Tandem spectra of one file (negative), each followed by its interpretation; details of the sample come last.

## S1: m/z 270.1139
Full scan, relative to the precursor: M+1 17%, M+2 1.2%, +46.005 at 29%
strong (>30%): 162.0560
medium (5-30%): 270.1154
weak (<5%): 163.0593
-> [M-H]- of C16H17NO3; a weak lead is Higenamine, Oc1ccc(CC2NCCc3cc(O)c(O)cc32)cc1 or something close to it. Estimated probability 0.52. RT = 4.7 min Energy setting: 30.
Possible structures for C16H17NO3 [M-H]- (probability): Higenamine, Oc1ccc(CC2NCCc3cc(O)c(O)cc32)cc1 45% | none of these 55%
Fragment ions: 162.0560: C9H8NO2- | 270.1154: C16H16NO3- precursor

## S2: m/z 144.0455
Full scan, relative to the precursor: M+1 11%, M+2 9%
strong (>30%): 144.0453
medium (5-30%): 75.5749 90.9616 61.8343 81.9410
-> Ion formula probably C9H6NO-. Possibly formed in the source. RT = 4.9 min Energy setting: 30.

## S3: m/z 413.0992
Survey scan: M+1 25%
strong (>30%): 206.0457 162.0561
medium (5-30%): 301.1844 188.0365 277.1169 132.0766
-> Ion formula probably C20H17N2O8-. Estimated probability 0.75. RT = 5.4 min Energy setting: 30.
Fragment ions: 162.0561: C9H8NO2- | 206.0457: C10H8NO4-

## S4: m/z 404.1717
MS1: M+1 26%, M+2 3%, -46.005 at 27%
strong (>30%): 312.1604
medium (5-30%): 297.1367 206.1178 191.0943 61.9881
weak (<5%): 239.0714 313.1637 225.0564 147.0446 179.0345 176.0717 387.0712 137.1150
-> Ion formula probably C21H26NO7-. Estimated probability 0.85. RT = 5.4 min Energy setting: 30.
Fragment ions: 206.1178: C12H16NO2- | 239.0714: C15H11O3- | 297.1367: C18H19NO3-• | 312.1604: C19H22NO3- loss of C2H4O4

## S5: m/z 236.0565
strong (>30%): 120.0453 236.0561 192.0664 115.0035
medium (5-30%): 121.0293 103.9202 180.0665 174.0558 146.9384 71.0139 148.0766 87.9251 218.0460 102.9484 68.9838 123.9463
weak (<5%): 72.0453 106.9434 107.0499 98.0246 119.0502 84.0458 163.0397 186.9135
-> [M-H]- of C11H11NO5, probably Benzoyl-aspartic acid, O=C(O)CC(NC(=O)c1ccccc1)C(=O)O. Class: Carboxylic acids and derivatives. Estimated probability 0.73. The spectrum may be mixed. RT = 5.6 min Energy setting: 30.
Possible structures for C11H11NO5 [M-H]- (probability): Benzoyl-aspartic acid, O=C(O)CC(NC(=O)c1ccccc1)C(=O)O 73% | none of these 27%
Fragment ions: 71.0139: C3H3O2- | 115.0035: C4H3O4- (*C(CC(=O)O)C(=O)O) | 120.0453: C7H6NO- (*NC(=O)c1ccccc1) | 121.0293: C7H5O2- | 148.0766: C9H10NO- loss of C2O4 | 174.0558: C10H8NO2- loss of CH2O3 | 180.0665: C9H10NO3- loss of C2O2 | 192.0664: C10H10NO3- loss of CO2 | 218.0460: C11H8NO4- loss of H2O | 236.0561: C11H10NO5- precursor

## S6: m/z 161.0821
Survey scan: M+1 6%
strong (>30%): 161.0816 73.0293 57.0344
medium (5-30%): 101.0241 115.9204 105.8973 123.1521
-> Ion C7H13O4-, likely [M-H]- of C7H14O4; structure open. Estimated probability 0.73. RT = 5.7 min Energy setting: 30.
Possible structures for C6H12O2 [M+HCOO]- (probability): Diacetone alcohol, CC(=O)CC(C)(C)O 17% | none of these 83%
Fragment ions: 57.0344: C3H5O- | 73.0293: C3H5O2- loss of C4H8O2 | 101.0241: C4H5O3- loss of C3H8O | 161.0816: C7H13O4- precursor

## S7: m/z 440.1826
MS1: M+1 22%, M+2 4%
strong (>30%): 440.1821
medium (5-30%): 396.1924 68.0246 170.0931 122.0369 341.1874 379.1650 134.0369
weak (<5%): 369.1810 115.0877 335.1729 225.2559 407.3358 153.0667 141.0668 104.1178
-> Ion formula probably C23H26N3O6-. Estimated probability 0.51. RT = 5.7 min Energy setting: 30.
Fragment ions: 115.0877: C5H11N2O- | 134.0369: C8H6O2-• | 141.0668: C6H9N2O2- | 153.0667: C7H9N2O2- | 170.0931: C7H12N3O2- | 341.1874: C20H25N2O3- loss of C3HNO3 | 369.1810: C21H25N2O4- loss of C2HNO2 | 379.1650: C22H23N2O4- loss of CH3NO2 | 396.1924: C22H26N3O4- loss of CO2 | 440.1821: C23H26N3O6- precursor

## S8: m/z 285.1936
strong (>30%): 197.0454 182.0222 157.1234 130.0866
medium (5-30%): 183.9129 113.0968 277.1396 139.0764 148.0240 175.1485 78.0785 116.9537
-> Unassigned. The spectrum may be mixed. RT = 5.8 min Energy setting: 30.

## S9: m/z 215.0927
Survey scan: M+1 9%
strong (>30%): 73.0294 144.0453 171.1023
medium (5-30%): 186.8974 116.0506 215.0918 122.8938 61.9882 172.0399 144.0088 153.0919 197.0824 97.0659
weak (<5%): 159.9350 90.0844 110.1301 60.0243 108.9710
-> Ion formula C10H15O5-; adduct and structure open. RT = 5.9 min Energy setting: 30.

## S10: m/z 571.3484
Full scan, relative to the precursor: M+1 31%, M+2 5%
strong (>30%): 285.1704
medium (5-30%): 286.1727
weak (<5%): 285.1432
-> Ion formula probably C30H51O10-. Estimated probability 0.89. RT = 6.0 min Energy setting: 30.
Fragment ions: 285.1704: C15H25O5-

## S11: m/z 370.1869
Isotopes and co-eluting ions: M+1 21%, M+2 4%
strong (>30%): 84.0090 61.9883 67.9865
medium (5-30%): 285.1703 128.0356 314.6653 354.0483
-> Unknown. RT = 6.0 min Energy setting: 30.

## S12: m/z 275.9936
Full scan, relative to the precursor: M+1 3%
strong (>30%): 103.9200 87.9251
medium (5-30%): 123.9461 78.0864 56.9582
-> Likely inorganic or metal-containing ion. Estimated probability 0.65. RT = 6.1 min Energy setting: 30.

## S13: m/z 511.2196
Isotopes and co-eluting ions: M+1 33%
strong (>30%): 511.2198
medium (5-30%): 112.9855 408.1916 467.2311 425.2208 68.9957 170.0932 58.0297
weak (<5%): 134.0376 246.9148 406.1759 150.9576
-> No annotation. RT = 6.1 min Energy setting: 30.

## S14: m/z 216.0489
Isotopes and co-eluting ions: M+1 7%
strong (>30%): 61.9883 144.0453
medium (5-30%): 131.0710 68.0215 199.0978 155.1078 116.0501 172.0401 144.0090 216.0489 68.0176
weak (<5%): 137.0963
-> Unknown. RT = 6.1 min Energy setting: 30.

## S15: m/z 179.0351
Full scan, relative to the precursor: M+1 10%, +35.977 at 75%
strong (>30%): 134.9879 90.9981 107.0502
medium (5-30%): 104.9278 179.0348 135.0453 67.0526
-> Ion formula C9H7O4-; adduct and structure open. Possibly formed in the source. Much of the strong signal is not assigned to this ion. RT = 6.6 min Energy setting: 30.

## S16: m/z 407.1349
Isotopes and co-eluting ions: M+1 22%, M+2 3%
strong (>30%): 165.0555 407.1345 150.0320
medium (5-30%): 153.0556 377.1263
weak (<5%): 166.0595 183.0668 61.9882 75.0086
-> Ion formula probably C20H23O9-. Estimated probability 0.86. RT = 6.8 min Energy setting: 30.
Fragment ions: 150.0320: C8H6O3-• | 153.0556: C8H9O3- | 165.0555: C9H9O3- | 407.1345: C20H23O9- precursor

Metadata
Acquired on: Thermo Scientific Q Exactive Plus
MassIVE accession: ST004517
